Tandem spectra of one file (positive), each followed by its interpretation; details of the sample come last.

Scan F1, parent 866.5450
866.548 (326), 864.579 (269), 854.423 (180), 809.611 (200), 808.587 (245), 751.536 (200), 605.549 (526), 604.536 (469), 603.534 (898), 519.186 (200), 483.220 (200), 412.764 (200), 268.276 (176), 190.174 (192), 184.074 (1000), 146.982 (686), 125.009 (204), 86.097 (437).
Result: No confident match or formula. Elutes at 9.7 min.

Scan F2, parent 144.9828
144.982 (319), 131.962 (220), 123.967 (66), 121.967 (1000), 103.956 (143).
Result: Likely inorganic or metal-containing ion. Elutes at 9.7 min.

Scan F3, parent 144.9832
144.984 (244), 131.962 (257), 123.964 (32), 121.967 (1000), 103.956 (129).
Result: Best ion formula, uncertain: C5H2N2NaS+. The call may need more than this one scan. Some main peaks are unassigned, so the spectrum may be mixed. Elutes at 9.7 min.

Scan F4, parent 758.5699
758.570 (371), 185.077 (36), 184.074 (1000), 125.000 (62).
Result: Main product ions: 184.074 C5H15NO4P+, 125.000 C2H6O4P+. A weak lead: PC 34:2, C42H80NO8P, [M+H]+. Elutes at 9.7 min.

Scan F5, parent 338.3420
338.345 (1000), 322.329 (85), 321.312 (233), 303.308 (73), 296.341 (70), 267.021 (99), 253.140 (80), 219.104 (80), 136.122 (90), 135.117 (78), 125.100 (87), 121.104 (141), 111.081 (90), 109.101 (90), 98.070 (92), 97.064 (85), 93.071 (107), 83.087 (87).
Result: Main product ions: 111.081 C7H11O+, 109.101 C8H13+, 93.071 C7H9+, 83.087 C6H11+. Best ion formula, uncertain: C22H44NO+. Elutes at 9.8 min.

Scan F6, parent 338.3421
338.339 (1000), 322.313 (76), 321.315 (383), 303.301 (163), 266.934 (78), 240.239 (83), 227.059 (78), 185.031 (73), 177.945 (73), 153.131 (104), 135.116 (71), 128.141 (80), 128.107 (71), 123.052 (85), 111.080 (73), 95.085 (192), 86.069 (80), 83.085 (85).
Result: Unassigned. Elutes at 9.8 min.

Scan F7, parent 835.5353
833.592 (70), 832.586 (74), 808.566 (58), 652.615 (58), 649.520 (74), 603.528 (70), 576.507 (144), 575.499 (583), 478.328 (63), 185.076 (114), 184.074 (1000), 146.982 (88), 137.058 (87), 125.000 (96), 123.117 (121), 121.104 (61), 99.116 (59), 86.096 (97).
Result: Not annotated. Elutes at 9.8 min.

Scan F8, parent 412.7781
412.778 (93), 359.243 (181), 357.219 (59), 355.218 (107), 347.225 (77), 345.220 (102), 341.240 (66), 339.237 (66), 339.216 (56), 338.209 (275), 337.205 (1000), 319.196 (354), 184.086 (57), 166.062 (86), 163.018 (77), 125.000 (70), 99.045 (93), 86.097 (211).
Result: Unknown. Elutes at 9.9 min.

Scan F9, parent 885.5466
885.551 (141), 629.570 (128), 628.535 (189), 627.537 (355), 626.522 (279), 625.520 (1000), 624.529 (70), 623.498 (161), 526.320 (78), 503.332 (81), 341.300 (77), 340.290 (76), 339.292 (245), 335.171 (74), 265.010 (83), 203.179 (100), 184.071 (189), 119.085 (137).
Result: Likely the lipid PI 38:5 (C47H81O13P, [M+H]+). Elutes at 9.9 min.

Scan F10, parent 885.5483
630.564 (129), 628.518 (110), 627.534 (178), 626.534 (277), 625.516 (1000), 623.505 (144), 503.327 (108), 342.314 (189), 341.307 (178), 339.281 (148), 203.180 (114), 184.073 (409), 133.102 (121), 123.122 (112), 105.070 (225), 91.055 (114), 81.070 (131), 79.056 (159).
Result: No confident match or formula. Elutes at 10.0 min.

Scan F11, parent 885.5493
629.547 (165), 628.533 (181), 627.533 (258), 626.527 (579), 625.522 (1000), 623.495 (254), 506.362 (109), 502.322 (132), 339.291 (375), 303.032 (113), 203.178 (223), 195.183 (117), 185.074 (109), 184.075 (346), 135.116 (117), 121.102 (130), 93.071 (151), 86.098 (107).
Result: Unassigned. Elutes at 10.0 min.

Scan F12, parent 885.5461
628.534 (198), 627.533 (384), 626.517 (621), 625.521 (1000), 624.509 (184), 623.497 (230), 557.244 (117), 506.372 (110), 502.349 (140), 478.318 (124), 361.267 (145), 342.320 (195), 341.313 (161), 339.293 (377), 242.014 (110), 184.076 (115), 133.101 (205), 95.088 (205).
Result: A weak lead: PI 38:5, C47H81O13P, [M+H]+. Elutes at 10.0 min.

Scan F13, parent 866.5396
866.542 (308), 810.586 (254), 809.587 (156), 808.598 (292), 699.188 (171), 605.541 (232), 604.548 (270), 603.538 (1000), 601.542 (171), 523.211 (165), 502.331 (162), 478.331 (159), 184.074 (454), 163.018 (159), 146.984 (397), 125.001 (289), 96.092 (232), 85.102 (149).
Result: No confident match or formula. Elutes at 10.0 min.

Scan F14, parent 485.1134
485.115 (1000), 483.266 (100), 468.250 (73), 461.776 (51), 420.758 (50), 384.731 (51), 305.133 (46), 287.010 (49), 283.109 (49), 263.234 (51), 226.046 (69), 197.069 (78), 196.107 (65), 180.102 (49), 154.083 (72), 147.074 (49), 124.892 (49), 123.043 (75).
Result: Best ion formula, uncertain: C23H21F3N2NaO3S+. This ion alone may not settle the call. Elutes at 10.0 min.

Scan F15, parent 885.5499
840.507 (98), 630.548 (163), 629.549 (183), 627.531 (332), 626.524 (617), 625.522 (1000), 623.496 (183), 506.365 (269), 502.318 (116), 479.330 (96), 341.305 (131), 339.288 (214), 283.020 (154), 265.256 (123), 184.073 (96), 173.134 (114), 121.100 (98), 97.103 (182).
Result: C47H82O13P+; most likely C47H81O13P as [M+H]+. No structure assigned. Likely class: Glycerophospholipids. Elutes at 10.1 min.

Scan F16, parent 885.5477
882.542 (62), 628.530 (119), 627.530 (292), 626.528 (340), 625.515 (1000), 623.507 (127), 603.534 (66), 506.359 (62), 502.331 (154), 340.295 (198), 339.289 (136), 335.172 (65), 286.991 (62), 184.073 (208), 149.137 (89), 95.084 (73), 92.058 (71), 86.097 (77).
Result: Likely the lipid PI 38:5 (C47H81O13P, [M+H]+). Elutes at 10.1 min.

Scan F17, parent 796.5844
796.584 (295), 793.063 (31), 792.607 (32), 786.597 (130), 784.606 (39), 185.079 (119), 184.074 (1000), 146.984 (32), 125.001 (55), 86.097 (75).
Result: Best ion formula, uncertain: C45H83NO8P+. Elutes at 10.1 min.

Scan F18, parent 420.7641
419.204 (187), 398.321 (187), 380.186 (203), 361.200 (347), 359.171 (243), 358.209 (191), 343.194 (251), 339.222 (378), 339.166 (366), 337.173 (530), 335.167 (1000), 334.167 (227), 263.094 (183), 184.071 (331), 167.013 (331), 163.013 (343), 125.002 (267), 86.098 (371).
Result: Unknown. Elutes at 10.2 min.

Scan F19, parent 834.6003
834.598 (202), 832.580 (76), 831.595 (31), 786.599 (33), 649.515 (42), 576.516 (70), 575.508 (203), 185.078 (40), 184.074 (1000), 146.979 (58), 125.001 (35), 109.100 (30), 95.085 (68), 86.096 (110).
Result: Likely the lipid PC 40:6 (C48H84NO8P, [M+H]+). Elutes at 10.2 min.

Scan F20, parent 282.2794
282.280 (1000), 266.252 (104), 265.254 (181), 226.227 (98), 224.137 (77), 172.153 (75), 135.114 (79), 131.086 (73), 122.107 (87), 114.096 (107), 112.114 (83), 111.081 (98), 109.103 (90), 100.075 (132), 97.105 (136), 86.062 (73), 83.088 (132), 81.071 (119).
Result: The ion is C18H36NO+. Elutes at 10.3 min.

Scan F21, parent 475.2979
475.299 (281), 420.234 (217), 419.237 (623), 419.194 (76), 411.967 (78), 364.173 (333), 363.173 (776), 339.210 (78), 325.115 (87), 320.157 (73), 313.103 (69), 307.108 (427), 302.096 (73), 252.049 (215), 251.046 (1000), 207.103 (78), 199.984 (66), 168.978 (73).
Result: Best ion formula, uncertain: C28H44O4P+. Elutes at 10.3 min.

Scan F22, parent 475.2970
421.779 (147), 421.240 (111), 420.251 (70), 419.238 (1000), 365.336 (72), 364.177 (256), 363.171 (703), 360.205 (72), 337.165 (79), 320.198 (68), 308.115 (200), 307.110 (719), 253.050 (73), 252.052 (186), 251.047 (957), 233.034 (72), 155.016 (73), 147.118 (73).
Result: C28H44O4P+; most likely C28H43O4P as [M+H]+. No structure assigned. Likely class: Organic phosphoric acids and derivatives. Elutes at 10.3 min.
Chance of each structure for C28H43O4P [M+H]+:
- 0.30 bis(2,4-ditert-butylphenyl) hydrogen phosphate, CC(C)(C)c1ccc(OP(=O)(O)Oc2ccc(C(C)(C)C)cc2C(C)(C)C)c(C(C)(C)C)c1
- 0.07 bis(2,6-ditert-butylphenyl) hydrogen phosphate, CC(C)(C)c1cccc(C(C)(C)C)c1OP(=O)(O)Oc1c(C(C)(C)C)cccc1C(C)(C)C
- 0.04 CC(C)(C)CC(C)(C)c1ccc(OP(=O)(O)Oc2ccc(C(C)(C)CC(C)(C)C)cc2)cc1
- 0.03 bis(3,5-ditert-butylphenyl) hydrogen phosphate, CC(C)(C)c1cc(OP(=O)(O)Oc2cc(C(C)(C)C)cc(C(C)(C)C)c2)cc(C(C)(C)C)c1
- 0.56 other

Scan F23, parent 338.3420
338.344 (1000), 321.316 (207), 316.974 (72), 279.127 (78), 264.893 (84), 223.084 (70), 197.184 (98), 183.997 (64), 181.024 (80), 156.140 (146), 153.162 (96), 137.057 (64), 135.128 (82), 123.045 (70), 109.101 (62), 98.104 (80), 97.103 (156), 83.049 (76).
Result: Best ion formula, uncertain: C22H44NO+. Elutes at 10.3 min.

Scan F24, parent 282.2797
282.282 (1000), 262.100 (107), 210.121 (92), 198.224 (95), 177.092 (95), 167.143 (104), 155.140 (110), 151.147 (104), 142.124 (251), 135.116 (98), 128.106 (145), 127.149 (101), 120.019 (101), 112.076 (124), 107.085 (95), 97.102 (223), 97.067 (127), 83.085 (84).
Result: Best ion formula, uncertain: C18H36NO+. Elutes at 10.3 min.

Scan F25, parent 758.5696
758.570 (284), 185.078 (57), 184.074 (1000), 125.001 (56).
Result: A weak lead: PC 34:2, C42H80NO8P, [M+H]+. Elutes at 10.3 min.

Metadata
Mass spectrometer: maXis 4G
Sample: run type: blank
Dataset: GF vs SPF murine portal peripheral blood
